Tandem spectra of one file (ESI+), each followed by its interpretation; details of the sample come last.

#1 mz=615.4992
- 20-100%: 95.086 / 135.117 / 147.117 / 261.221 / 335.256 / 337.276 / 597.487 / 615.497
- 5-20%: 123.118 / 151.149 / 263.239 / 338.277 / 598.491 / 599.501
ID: Ion formula C39H67O5+; adduct and structure open. A better scan would help confirm this. tR 10.0 min.

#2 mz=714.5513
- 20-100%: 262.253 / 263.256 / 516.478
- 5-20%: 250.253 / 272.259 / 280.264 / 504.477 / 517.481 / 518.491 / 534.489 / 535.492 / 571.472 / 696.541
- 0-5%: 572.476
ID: A weak lead: HexCer 34:2;O3, C40H75NO9, [M+H]+. tR 10.0 min.
Peak assignments: 696.541 C40H74NO8+ (H2O lost); 571.472 C37H63O4+ (C3H13NO5 lost); 534.489 C34H64NO3+ (C6H12O6 lost); 518.491 C34H64NO2+ (C6H12O7 lost); 516.478 C34H62NO2+ (C6H14O7 lost); 504.477 C33H62NO2+; 280.264 C18H34NO+; 272.259 C16H34NO2+; 262.253 C18H32N+; 250.253 C17H32N+

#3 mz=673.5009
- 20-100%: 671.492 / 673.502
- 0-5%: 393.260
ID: Tentative composition C39H70NaO7+. A better scan would help confirm this. tR 10.1 min.

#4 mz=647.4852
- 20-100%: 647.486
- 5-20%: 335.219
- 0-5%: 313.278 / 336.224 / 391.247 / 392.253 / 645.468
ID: Ion C37H68NaO7+, likely [M+Na]+ of C37H68O7; structure open. tR 10.1 min.
Peak assignments: 647.486 precursor; 391.247 C21H36NaO5+; 335.219 C18H32NaO4+

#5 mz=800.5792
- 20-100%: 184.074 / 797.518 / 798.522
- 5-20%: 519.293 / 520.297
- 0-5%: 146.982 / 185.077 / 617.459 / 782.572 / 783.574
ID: Ion formula C44H83NO9P+; adduct and structure open. A better scan would help confirm this. Some main peaks are unassigned, so the spectrum may be mixed. tR 10.2 min.

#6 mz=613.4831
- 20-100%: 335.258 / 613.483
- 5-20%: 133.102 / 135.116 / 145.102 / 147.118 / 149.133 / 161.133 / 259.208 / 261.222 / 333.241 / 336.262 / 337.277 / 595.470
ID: Ion C39H65O5+, likely [M+H]+ of C39H64O5; structure open. Class: Glycerolipids. A better scan would help confirm this. tR 10.2 min.
Peak assignments: 613.483 precursor; 335.258 C21H35O3+; 261.222 C18H29O+; 161.133 C12H17+; 149.133 C11H17+; 147.118 C11H15+; 135.116 C10H15+; 133.102 C10H13+

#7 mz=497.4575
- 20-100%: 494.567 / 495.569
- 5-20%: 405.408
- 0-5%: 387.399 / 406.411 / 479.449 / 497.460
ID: Ion formula C31H61O4+; adduct and structure open. This ion alone may not settle the call. Some main peaks are unassigned, so the spectrum may be mixed. tR 10.2 min.

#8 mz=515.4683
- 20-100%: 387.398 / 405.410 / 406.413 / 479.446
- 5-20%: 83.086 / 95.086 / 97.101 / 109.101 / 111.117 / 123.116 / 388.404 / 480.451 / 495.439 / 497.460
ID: Ion C31H63O5+, likely [M+H]+ of C31H62O5; structure open. tR 10.2 min.
Peak assignments: 479.446 C31H59O3+ (2 H2O lost); 405.410 C28H53O+ (C3H10O4 lost); 387.398 C28H51+ (C3H12O5 lost); 123.116 C9H15+; 111.117 C8H15+; 109.101 C8H13+; 97.101 C7H13+; 95.086 C7H11+; 83.086 C6H11+

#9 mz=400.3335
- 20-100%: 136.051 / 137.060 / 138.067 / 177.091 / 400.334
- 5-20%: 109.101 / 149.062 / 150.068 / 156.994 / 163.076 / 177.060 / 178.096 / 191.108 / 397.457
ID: Small ions: 137.060 C8H9O2+, 109.101 C8H13+. tR 10.2 min.

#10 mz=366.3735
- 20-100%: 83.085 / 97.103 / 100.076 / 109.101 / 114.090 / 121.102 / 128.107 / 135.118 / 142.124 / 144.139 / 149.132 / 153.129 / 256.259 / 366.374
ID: Likely the lipid FA 24:1 amide (C24H47NO, [M+H]+). tR 10.3 min.
Peak assignments: 366.374 precursor; 149.132 C11H17+; 144.139 C8H18NO+; 142.124 C8H16NO+; 135.118 C10H15+; 128.107 C7H14NO+; 109.101 C8H13+; 100.076 C5H10NO+; 83.085 C6H11+

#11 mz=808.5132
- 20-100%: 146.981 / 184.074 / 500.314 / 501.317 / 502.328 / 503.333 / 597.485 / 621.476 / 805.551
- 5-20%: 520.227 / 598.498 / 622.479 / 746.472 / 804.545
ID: A weak lead: PC 36:7;O2, C44H74NO10P, [M+H]+. tR 10.5 min.
Peak assignments: 622.479 C33H69NO7P+ (C11H6O3 lost); 621.476 C40H63NO4+•; 502.328 C26H49NO6P+; 500.314 C26H47NO6P+; 184.074 C5H15NO4P+

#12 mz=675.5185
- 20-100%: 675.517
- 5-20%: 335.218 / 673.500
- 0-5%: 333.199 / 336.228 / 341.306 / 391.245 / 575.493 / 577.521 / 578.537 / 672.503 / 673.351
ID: Ion C39H72NaO7+, likely [M+Na]+ of C39H72O7; structure open. tR 10.6 min.

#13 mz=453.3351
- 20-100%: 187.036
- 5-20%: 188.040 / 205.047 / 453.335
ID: Tentative composition C28H46NaO3+. tR 10.7 min.
Peak assignments: 453.335 precursor; 187.036 C9H8NaO3+
Chance of each structure for C28H46O3 [M+Na]+: Cc1c(O)cc2c(c1C=O)OC(C)(CCCC(C)CCCC(C)CCCC(C)C)CC2 (11%); Cc1cc(O)c(C=O)c2c1OC(C)(CCCC(C)CCCC(C)CCCC(C)C)CC2 (10%); CC(=O)c1c(O)ccc2c1OC(C)(CCCC(C)CCCC(C)CCCC(C)C)CC2 (6%); CC(=O)c1cc2c(cc1O)OC(C)(CCCC(C)CCCC(C)CCCC(C)C)CC2 (4%); none of these (69%)

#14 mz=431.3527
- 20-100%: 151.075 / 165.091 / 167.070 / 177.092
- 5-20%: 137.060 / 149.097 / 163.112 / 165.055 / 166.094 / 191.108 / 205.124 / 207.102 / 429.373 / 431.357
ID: Tentative composition C28H47O3+. A better scan would help confirm this. tR 10.7 min.
Peak assignments: 431.357 precursor; 207.102 C12H15O3+; 191.108 C12H15O2+; 177.092 C11H13O2+; 167.070 C9H11O3+; 165.091 C10H13O2+; 165.055 C9H9O3+; 163.112 C11H15O+; 151.075 C9H11O2+; 149.097 C10H13O+; 137.060 C8H9O2+
Chance of each structure for C28H46O3 [M+H]+: CC1=C(C)C2=C(CCC(C)(CCCC(C)CCCC(C)CCCC(C)C)O2)C(=O)C1=O (7%); CC(=CCC1=C(O)C(C)=C(C)C(=O)C1=O)CCCC(C)CCCC(C)CCCC(C)C (4%); Cc1c(O)cc2c(c1C)OC(C)(CCCC(C)CCCC(C)CCCC(C)C)CC2=O (3%); none of these (86%)

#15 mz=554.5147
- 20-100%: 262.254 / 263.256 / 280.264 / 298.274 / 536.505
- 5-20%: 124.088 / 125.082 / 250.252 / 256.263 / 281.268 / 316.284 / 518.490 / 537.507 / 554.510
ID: A weak lead: Cer 34:1;O3, C34H67NO4, [M+H]+. tR 10.7 min.
Peak assignments: 554.510 precursor; 536.505 C34H66NO3+ (H2O lost); 316.284 C18H38NO3+; 298.274 C18H36NO2+; 280.264 C18H34NO+; 262.254 C18H32N+; 256.263 C16H34NO+

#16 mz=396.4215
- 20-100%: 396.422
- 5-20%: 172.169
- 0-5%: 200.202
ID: Tentative composition C26H54NO+. A better scan would help confirm this. tR 10.9 min.
Peak assignments: 396.422 precursor; 200.202 C12H26NO+ (C14H28 lost); 172.169 C10H22NO+
Chance of each structure for C26H53NO [M+H]+: N-octyloctadecanamide, CCCCCCCCCCCCCCCCCC(=O)NCCCCCCCC (14%); N-octadecyloctanamide, CCCCCCCCCCCCCCCCCCNC(=O)CCCCCCC (5%); 16-methyl-N-octylheptadecanamide, CCCCCCCCNC(=O)CCCCCCCCCCCCCCC(C)C (3%); none of these (78%)

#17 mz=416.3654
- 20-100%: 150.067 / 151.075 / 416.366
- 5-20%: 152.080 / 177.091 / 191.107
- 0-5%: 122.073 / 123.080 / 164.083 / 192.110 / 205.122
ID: Ranked ion formulas (unconfirmed): C24H51NO2P+, score 0.14. tR 10.9 min.

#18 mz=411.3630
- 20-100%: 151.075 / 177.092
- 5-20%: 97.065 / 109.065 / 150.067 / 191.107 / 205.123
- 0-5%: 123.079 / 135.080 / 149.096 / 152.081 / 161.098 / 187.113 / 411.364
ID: Tentative composition C29H47O+. This ion alone may not settle the call. Some main peaks are unassigned, so the spectrum may be mixed. tR 10.9 min.

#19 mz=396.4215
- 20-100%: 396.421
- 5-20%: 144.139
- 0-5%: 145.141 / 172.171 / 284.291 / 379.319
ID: Tentative composition C26H54NO+. tR 10.9 min.
Peak assignments: 396.421 precursor; 144.139 C8H18NO+
Chance of each structure for C26H53NO [M+H]+: N-octyloctadecanamide, CCCCCCCCCCCCCCCCCC(=O)NCCCCCCCC (22%); N-octadecyloctanamide, CCCCCCCCCCCCCCCCCCNC(=O)CCCCCCC (8%); 16-methyl-N-octylheptadecanamide, CCCCCCCCNC(=O)CCCCCCCCCCCCCCC(C)C (5%); none of these (65%)

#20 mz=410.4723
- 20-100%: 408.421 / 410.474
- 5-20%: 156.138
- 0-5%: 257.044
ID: Tentative composition C28H60N+. A better scan would help confirm this. tR 11.0 min.

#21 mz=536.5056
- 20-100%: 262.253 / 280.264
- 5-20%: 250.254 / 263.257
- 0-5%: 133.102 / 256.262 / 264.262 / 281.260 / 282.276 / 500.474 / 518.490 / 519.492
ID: A weak lead: Cer 34:2;O2, C34H65NO3, [M+H]+. This ion alone may not settle the call. tR 11.1 min.
Peak assignments: 280.264 C18H34NO+; 262.253 C18H32N+

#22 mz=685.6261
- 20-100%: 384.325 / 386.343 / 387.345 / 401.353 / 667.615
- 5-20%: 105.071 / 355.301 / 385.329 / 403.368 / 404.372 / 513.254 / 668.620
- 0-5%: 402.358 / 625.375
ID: Tentative composition C44H81N2O3+. tR 11.1 min.
Peak assignments: 668.620 C44H80N2O2+•; 667.615 C44H79N2O2+ (H2O lost); 403.368 C26H47N2O+; 401.353 C26H45N2O+; 386.343 C26H44NO+; 384.325 C26H42NO+
Chance of each structure for C44H80N2O3 [M+H]+: CCCCCCCCCCCCCCCCCC(=O)NCc1cccc(CNC(=O)CCCCCCCCCCC(O)CCCCCC)c1 (26%); none of these (74%)

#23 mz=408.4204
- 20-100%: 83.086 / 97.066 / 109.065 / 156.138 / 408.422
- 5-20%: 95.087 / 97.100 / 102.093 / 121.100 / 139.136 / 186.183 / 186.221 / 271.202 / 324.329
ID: Ion formula C27H54NO+; adduct and structure open. A better scan would help confirm this. tR 11.1 min.
Peak assignments: 408.422 precursor; 186.221 C12H28N+; 156.138 C9H18NO+; 109.065 C7H9O+; 83.086 C6H11+
Chance of each structure for C27H53NO [M+H]+: N-pentyldocos-11-enamide, CCCCCCCCCCC=CCCCCCCCCCC(=O)NCCCCC (31%); none of these (69%)

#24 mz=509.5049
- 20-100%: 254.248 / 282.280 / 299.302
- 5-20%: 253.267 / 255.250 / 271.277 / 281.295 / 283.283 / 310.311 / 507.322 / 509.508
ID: Ion C32H65N2O2+, likely [M+H]+ of C32H64N2O2; structure open. tR 11.2 min.

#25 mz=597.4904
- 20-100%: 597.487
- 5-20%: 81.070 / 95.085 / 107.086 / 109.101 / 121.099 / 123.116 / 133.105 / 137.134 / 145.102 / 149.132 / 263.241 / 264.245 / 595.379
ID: Tentative composition C39H65O4+. tR 11.2 min.
Peak assignments: 597.487 precursor; 149.132 C11H17+; 145.102 C11H13+; 123.116 C9H15+; 109.101 C8H13+; 107.086 C8H11+; 95.085 C7H11+; 81.070 C6H9+

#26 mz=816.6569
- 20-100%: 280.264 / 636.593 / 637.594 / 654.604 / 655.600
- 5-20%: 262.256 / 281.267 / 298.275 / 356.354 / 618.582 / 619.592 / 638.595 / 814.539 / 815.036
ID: A weak lead: HexCer 40:1;O4, C46H89NO10, [M+H]+. tR 11.4 min.
Peak assignments: 655.600 C44H79O3+ (C2H11NO7 lost); 654.604 C40H80NO5+ (C6H10O5 lost); 636.593 C40H78NO4+ (C6H12O6 lost); 618.582 C40H76NO3+ (C6H14O7 lost); 298.275 C18H36NO2+; 280.264 C18H34NO+

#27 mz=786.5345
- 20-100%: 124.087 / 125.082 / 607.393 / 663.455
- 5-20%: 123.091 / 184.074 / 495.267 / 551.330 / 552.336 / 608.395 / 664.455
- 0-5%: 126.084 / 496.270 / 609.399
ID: Small ions: 125.082 C5H9N4+, 124.087 C6H10N3+, 123.091 C7H11N2+. tR 11.8 min.

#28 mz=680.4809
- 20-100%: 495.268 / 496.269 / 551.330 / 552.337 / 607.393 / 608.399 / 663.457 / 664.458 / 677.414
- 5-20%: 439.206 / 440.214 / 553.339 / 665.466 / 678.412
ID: [M+NH4]+ of C42H63O4P, probably Tris(2,4-di-tert-butylphenyl)phosphate, CC(C)(C)c1ccc(OP(=O)(Oc2ccc(C(C)(C)C)cc2C(C)(C)C)Oc2ccc(C(C)(C)C)cc2C(C)(C)C)c(C(C)(C)C)c1. tR 11.9 min.

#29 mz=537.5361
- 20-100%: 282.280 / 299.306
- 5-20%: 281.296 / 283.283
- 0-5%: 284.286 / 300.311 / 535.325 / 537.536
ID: Tentatively N-[2-(hexadecanoylamino)ethyl]hexadecanamide, CCCCCCCCCCCCCCCC(=O)NCCNC(=O)CCCCCCCCCCCCCCC or a related isomer (C34H68N2O2, [M+H]+). Class: Fatty Acyls. tR 12.0 min.
Peak assignments: 537.536 precursor; 299.306 C18H39N2O+; 282.280 C18H36NO+; 281.296 C18H37N2+
Chance of each structure for C34H68N2O2 [M+H]+: N-[2-(hexadecanoylamino)ethyl]hexadecanamide, CCCCCCCCCCCCCCCC(=O)NCCNC(=O)CCCCCCCCCCCCCCC (68%); none of these (32%)

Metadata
Source given for the study: food metagenome
MS platform: maXis
Preparation in this study: Standard ethanol extraction; C18 reversed-phase UHPLC; Bruker maXis Impact QTOF, positive polarity LC-MS/MS.
Extract: ethanol
Method: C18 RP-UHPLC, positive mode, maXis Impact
Project: GFOP - Food - Plate11 grain nut
